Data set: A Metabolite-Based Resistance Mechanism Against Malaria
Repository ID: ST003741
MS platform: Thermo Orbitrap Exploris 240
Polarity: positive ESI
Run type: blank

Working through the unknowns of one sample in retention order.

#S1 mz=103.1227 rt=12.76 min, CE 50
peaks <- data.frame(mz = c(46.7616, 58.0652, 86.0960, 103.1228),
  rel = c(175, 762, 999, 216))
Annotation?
Ion C5H15N2+, likely [M+H]+ of C5H14N2; structure open. Likely class: Organonitrogen compounds.
Candidates for C5H14N2 [M+H]+, with the chance of each: Dimethylaminopropylamine, CN(C)CCCN (0.33) | N'-ethylpropane-1,3-diamine, CCNCCCN (0.04) | none of these (0.63)
Fragment ions: 103.1228 C5H15N2+ (precursor) | 86.0960 C5H12N+ | 58.0652 C3H8N+

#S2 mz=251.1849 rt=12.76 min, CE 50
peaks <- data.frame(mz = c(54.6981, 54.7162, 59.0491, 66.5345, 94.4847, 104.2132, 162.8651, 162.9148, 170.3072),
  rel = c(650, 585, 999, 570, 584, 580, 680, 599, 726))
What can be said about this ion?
Best ion formula, uncertain: C12H27O5+. Much of the strong signal is not assigned to this ion.

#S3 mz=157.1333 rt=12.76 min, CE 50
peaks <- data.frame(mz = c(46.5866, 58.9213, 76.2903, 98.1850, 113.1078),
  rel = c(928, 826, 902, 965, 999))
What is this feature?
The ion is C8H17N2O+. Much of the strong signal is not assigned to this ion.

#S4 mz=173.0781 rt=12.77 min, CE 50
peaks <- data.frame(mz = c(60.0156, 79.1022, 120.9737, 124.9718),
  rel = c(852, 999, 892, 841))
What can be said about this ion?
The ion is C6H14NaO4+. Another ion of the same compound would help confirm this. Much of the strong signal is not assigned to this ion.

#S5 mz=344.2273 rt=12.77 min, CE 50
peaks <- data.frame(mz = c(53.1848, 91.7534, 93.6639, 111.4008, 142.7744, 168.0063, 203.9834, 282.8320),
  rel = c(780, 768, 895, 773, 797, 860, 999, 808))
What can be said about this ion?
Best ion formula, uncertain: C14H34NO8+. A better scan would help confirm this. Much of the strong signal is not assigned to this ion.

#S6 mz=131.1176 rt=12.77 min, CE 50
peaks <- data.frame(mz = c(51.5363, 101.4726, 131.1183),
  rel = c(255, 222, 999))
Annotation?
The ion is C6H15N2O+. A better scan would help confirm this. The spectrum may be mixed.

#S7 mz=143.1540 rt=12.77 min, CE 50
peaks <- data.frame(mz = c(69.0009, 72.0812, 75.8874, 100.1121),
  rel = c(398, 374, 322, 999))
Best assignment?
Ion C8H19N2+, likely [M+H]+ of C8H18N2; structure open. The spectrum may be mixed.
Fragment ions: 100.1121 C6H14N+ | 72.0812 C4H10N+

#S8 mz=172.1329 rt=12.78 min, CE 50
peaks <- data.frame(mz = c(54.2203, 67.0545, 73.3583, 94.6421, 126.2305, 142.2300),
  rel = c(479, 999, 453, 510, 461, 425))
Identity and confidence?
The ion is C9H18NO2+. A better scan would help confirm this. Much of the strong signal is not assigned to this ion.
